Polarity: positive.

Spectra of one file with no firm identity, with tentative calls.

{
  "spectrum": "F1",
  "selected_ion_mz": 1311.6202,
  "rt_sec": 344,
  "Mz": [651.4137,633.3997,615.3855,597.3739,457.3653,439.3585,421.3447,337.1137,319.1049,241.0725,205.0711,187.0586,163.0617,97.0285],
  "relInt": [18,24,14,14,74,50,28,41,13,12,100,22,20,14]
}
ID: Small ions: 97.0285 C5H5O2+. No formula scored well. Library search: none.

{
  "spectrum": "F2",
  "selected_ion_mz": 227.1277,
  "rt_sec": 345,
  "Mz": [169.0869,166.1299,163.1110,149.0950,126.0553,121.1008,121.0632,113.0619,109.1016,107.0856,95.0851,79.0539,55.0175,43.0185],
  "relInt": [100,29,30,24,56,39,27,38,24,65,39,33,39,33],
  "assignment": ["C9H13O3+ (C3H6O lost)","","C11H15O+ (CH2O2 + H2O lost)","","","C9H13+","","","C8H13+","C8H11+","C7H11+","C6H7+","C3H3O+","C2H3O+"]
}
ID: C12H19O4+; most likely C12H18O4 as [M+H]+. No structure assigned. Confidence 0.74.

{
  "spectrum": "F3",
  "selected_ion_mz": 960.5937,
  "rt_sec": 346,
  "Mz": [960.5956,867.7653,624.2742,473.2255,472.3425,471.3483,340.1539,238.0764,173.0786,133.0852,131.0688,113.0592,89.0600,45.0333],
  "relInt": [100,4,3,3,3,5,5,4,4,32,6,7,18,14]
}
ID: Small ions: 89.0600 C4H9O2+, 45.0333 C2H5O+. No formula scored well. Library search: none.

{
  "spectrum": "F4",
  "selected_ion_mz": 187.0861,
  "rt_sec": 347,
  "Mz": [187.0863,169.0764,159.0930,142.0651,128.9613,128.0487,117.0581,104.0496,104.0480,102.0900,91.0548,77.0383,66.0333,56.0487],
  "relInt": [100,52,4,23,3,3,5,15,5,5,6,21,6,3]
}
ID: Losses from the precursor: H2O to 169.0764, CH3NO to 142.0651. Formula candidates: C11H11N2O+ (score 0.86, explains 41%). The first would be C11H10N2O as [M+H]+. Assuming C11H11N2O+: fragment formulas: 169.0764 C11H9N2+, 142.0651 C10H8N+, 128.0487 C9H6N+, 104.0496 C7H6N+, 91.0548 C7H7+, 77.0383 C6H5+, 66.0333 C4H4N+, 56.0487 C3H6N+. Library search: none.

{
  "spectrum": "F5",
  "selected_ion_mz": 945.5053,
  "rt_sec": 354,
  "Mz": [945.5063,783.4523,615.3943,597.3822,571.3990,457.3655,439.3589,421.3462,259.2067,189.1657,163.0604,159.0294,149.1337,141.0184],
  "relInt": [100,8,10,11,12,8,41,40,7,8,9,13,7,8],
  "assignment": ["precursor","C41H67O14+","C29H59O13+","","C35H55O6+","","","C30H45O+","C18H27O+","","C6H11O5+","C6H7O5+","","C6H5O4+"]
}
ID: The ion is C47H77O19+. Confidence 0.96.

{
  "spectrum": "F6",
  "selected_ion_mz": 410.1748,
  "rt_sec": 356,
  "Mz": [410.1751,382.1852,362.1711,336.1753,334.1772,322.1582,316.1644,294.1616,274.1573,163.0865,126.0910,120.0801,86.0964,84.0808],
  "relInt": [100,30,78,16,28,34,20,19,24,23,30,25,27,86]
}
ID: Losses from the precursor: CH4S to 362.1711, C2H2O3 to 336.1753. Small ions: 126.0910 C7H12NO+, 86.0964 C5H12N+, 84.0808 C5H10N+. No formula scored well. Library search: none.

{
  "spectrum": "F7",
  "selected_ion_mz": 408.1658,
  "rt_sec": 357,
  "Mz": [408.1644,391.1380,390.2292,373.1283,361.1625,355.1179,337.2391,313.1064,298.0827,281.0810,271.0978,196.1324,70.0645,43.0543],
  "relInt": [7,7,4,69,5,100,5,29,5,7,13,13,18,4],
  "assignment": ["precursor","C20H23O8+ (NH3 lost)","","C20H21O7+ (H2O + NH3 lost)","","C20H19O6+ (2 H2O + NH3 lost)","","C18H17O5+ (C2H9NO3 lost)","","C17H13O4+","","C11H18NO2+","","C3H7+"]
}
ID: C20H26NO8+; most likely C20H22O8 as [M+NH4]+. No structure assigned. Confidence 0.71.
Ranked candidates for C20H22O8 [M+NH4]+: COc1cc(CCC(=O)O)cc(-c2cc(CCC(=O)O)cc(OC)c2O)c1O: 0.45 | COc1ccc(-c2c(C(=O)O)cc(OC)c(OC)c2OC)c(CCC(=O)O)c1: 0.05 | none of these: 0.50

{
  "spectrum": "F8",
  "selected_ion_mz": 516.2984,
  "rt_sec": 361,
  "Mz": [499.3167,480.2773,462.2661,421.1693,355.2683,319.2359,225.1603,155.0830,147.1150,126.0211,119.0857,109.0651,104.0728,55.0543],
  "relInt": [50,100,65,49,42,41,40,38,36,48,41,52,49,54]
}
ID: Tentative composition C26H46NO7S+.

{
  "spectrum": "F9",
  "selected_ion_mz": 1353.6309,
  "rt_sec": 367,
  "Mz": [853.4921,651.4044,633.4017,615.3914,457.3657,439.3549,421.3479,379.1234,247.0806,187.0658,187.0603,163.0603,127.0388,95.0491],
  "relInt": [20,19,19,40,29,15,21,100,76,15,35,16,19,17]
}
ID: Small ions: 163.0603 C6H11O5+, 127.0388 C6H7O3+, 95.0491 C6H7O+. No formula scored well. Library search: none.

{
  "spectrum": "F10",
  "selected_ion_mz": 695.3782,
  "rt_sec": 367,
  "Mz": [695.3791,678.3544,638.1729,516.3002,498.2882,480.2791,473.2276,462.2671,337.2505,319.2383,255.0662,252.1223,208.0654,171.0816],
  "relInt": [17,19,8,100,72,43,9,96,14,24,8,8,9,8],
  "assignment": ["precursor","","","","C26H44NO6S+","C22H42NO10+","","","","C19H31N2O2+","C15H11O4+","C13H18NO4+","",""]
}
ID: Tentative composition C32H59N2O12S+. Confidence 0.56.
Ranked candidates for C32H55NO12S [M+NH4]+: CC(CCC(=O)NCCS(=O)(=O)O)C1CCC2C3C(O)CC4CC(OC5OC(CO)C(O)C(O)C5O)CCC4(C)C3CC(O)C12C: 0.12 | none of these: 0.88

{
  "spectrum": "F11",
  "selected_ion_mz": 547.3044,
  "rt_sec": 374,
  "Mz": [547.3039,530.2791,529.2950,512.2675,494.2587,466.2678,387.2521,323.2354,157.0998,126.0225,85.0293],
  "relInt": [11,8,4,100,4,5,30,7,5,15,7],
  "assignment": ["precursor","C26H44NO8S+ (NH3 lost)","C26H45N2O7S+ (H2O lost)","C26H42NO7S+ (H2O + NH3 lost)","C26H40NO6S+ (2 H2O + NH3 lost)","","C24H35O4+","","","C2H8NO3S+","C4H5O2+"]
}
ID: Tentative composition C26H47N2O8S+. Confidence 0.54.

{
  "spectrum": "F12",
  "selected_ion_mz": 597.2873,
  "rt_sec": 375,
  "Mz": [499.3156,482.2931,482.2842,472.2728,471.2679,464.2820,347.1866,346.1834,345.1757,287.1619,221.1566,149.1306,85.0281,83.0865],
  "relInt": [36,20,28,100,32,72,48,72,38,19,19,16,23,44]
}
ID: Small ions: 85.0281 C4H5O2+. No formula scored well. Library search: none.

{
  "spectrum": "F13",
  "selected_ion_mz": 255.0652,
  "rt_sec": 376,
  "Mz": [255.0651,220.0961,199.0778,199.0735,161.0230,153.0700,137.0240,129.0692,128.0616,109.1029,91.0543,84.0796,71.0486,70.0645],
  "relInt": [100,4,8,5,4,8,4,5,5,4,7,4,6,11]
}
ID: Small ions: 91.0543 C7H7+. No formula scored well. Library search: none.

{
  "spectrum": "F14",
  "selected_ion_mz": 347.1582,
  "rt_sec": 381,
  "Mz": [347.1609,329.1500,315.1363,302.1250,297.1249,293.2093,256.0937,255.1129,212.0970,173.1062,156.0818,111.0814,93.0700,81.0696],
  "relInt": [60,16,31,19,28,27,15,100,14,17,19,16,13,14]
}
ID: Small ions: 93.0700 C7H9+, 81.0696 C6H9+. No formula scored well. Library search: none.

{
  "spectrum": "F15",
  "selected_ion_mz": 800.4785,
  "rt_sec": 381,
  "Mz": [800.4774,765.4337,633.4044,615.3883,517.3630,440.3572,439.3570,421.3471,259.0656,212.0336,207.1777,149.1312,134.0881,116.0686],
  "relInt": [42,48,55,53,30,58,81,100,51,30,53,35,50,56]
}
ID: Tentative composition C41H70NO14+.

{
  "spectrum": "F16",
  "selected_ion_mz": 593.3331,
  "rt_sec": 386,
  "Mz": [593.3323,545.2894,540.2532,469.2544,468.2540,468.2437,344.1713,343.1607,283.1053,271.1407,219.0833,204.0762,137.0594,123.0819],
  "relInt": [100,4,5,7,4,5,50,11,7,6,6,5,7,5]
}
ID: No formula scored well. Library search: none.

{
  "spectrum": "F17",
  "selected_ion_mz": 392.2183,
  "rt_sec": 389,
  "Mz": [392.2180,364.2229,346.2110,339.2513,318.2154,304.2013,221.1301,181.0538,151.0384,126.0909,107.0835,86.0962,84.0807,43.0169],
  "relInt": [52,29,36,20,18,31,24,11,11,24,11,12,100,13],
  "assignment": ["precursor","C19H30N3O4+ (CO lost)","","","","C17H26N3O2+ (C3H4O3 lost)","","","C8H7O3+","C7H12NO+","","C5H12N+","C5H10N+",""]
}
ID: Tentative composition C20H30N3O5+. Confidence 0.70.

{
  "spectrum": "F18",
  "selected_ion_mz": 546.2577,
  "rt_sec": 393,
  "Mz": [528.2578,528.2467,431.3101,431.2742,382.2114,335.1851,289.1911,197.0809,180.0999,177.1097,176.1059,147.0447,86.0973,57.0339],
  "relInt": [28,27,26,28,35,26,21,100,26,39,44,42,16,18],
  "assignment": ["","C29H35N3NaO5+ (H2O lost)","","","","C19H27O5+","C17H25N2O2+","C10H13O4+","C8H15NNaO2+","","","C9H7O2+","C5H12N+","C3H5O+"]
}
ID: Tentative composition C29H37N3NaO6+. Confidence 0.66.

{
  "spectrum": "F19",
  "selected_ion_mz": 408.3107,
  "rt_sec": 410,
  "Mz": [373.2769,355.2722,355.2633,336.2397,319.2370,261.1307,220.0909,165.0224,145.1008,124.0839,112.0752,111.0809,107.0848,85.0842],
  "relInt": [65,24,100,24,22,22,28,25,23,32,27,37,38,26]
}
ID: The ion is C24H42NO4+.

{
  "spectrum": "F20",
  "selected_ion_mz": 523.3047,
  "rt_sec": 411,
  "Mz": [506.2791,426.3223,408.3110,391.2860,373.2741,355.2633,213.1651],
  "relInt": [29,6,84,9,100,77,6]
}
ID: Losses from the precursor: NH3 to 506.2791. Formula candidates: C27H44ClN4O4+ (score 0.18, explains 85%). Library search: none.

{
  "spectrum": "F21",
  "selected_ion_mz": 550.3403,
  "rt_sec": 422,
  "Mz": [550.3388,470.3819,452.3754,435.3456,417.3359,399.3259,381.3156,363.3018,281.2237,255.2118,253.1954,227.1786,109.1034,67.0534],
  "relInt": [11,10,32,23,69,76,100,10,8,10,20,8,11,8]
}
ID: The ion is C27H52NO8S+.

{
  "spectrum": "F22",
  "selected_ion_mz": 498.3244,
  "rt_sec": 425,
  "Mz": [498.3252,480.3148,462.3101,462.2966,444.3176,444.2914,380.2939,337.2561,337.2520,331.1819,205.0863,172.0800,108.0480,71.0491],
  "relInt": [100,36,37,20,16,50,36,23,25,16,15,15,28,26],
  "assignment": ["precursor","C27H46NO4S+ (H2O lost)","","","","","C26H38NO+","C21H37OS+","C24H33O+","","C12H13O3+","C8H14NOS+","C3H10NOS+","C4H7O+"]
}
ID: [M+H]+ of C27H47NO5S; best candidate, uncertain: CC(CCC(=O)NCCS(C)=O)C1CCC2C3C(O)CC4CC(O)CCC4(C)C3CC(O)C12C. Class: Steroids and steroid derivatives. Confidence 0.63.
Ranked candidates for C27H47NO5S [M+H]+: CC(CCC(=O)NCCS(C)=O)C1CCC2C3C(O)CC4CC(O)CCC4(C)C3CC(O)C12C: 0.63 | CC(CCC(=O)NCCS(C)=O)C1CCC2C3C(O)C(O)C4CC(O)CCC4(C)C3CCC12C (in silico): 0.04 | none of these: 0.33

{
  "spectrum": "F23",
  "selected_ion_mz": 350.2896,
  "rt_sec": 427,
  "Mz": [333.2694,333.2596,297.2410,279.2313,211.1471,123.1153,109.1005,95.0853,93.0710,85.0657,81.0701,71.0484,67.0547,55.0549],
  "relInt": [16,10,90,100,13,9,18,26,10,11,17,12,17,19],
  "assignment": ["","","","C18H31O2+ (H9NO3 lost)","","","C8H13+","C7H11+","","C5H9O+","C6H9+","C4H7O+","C5H7+","C4H7+"]
}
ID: Tentative composition C18H40NO5+. Confidence 0.57.
Ranked candidates for C18H36O5 [M+NH4]+: Isophloionolic acid, O=C(O)CCCCCCCC(O)C(O)CCCCCCCCO: 0.21 | none of these: 0.79

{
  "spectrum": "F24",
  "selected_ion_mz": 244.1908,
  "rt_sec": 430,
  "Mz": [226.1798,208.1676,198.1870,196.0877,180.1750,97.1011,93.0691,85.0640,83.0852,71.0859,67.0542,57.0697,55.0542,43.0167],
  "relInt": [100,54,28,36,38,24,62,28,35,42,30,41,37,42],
  "assignment": ["C13H24NO2+ (H2O lost)","","","","C12H22N+ (CH2O2 + H2O lost)","C7H13+","C7H9+","C5H9O+","C6H11+","C5H11+","C5H7+","C4H9+","C4H7+",""]
}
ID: C13H26NO3+; most likely C13H25NO3 as [M+H]+. No structure assigned. Confidence 0.79.

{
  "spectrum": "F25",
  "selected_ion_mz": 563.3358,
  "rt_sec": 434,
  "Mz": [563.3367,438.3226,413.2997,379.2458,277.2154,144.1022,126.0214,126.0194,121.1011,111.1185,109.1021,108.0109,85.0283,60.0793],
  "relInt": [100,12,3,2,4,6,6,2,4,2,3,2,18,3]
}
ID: Small ions: 144.1022 C7H14NO2+, 121.1011 C9H13+, 85.0283 C4H5O2+. No formula scored well. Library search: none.

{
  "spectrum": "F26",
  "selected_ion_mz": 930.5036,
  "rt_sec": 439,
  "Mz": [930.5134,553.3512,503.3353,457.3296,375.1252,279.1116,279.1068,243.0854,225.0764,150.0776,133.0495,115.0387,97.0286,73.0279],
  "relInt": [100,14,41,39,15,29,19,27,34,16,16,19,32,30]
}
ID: Small ions: 150.0776 C6H8N5+, 133.0495 C5H9O4+, 115.0387 C5H7O3+, 97.0286 C5H5O2+. No formula scored well. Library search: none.

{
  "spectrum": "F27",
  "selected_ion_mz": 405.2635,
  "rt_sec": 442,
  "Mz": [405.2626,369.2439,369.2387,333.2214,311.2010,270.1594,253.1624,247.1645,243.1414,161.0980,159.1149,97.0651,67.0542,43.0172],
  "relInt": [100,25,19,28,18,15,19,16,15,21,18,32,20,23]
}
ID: C24H37O5+; most likely C24H36O5 as [M+H]+. No structure assigned.

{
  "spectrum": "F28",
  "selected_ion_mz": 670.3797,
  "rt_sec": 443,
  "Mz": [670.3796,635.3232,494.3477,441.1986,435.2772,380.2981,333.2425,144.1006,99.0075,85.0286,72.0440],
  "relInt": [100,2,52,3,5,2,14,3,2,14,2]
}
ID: Losses from the precursor: C6H8O6 to 494.3477. Small ions: 85.0286 C4H5O2+. No formula scored well. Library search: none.

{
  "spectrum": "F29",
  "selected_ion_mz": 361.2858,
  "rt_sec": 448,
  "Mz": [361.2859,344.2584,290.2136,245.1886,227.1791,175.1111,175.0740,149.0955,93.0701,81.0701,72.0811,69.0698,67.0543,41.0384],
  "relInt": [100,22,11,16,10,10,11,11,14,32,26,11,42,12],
  "assignment": ["precursor","C22H34NO2+ (NH3 lost)","","","C17H23+","C12H15O+","","C10H13O+","C7H9+","C6H9+","C4H10N+","C5H9+","C5H7+","C3H5+"]
}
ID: Tentative composition C22H37N2O2+. Confidence 0.52.
